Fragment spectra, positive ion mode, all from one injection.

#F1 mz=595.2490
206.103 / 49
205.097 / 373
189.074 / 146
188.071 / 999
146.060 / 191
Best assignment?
Best ion formula, uncertain: C28H39N2O12+. Another ion of the same compound would help confirm this. Confidence 0.63. It comes off at 0.9 min.
Fragment ions: 146.060: C9H8NO+; 188.071: C11H10NO2+; 205.097: C11H13N2O2+; 206.103: C8H16NO5+

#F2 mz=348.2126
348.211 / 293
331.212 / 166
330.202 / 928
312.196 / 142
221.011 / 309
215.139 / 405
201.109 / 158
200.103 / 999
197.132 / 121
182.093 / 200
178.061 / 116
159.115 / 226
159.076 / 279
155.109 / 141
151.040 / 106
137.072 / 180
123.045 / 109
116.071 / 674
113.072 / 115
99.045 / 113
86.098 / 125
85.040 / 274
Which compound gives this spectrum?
Losses from the precursor: H2O to 330.202. Candidate ion formulas, none certain: C15H30N3O6+ (score 0.57, explains 57%). The first would be C15H29N3O6 as [M+H]+. Under C15H30N3O6+: assigned ions: 330.202 C15H28N3O5+, 215.139 C10H19N2O3+, 200.103 C8H14N3O3+, 182.093 C8H12N3O2+, 178.061 C8H8N3O2+, 159.076 C6H11N2O3+, 116.071 C5H10NO2+, 85.040 C3H5N2O+. It comes off at 1.4 min.

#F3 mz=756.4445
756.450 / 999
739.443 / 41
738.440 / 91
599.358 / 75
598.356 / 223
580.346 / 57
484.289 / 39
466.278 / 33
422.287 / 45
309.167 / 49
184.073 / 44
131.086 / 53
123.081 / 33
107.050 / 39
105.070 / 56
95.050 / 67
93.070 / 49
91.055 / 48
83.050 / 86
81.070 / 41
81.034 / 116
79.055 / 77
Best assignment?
By mass alone: 131.086 C10H11+, 107.050 C7H7O+, 105.070 C8H9+, 95.050 C6H7O+, 93.070 C7H9+, 91.055 C7H7+, 83.050 C5H7O+, 81.070 C6H9+, 81.034 C5H5O+, 79.055 C6H7+. It comes off at 3.4 min.

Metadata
Listed for the study as a whole: Homo sapiens, environmental samples
MS platform: Orbitrap (Q-Exactive)
Preparation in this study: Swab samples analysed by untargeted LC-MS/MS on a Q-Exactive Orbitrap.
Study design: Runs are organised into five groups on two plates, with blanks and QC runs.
Sample: material: swab
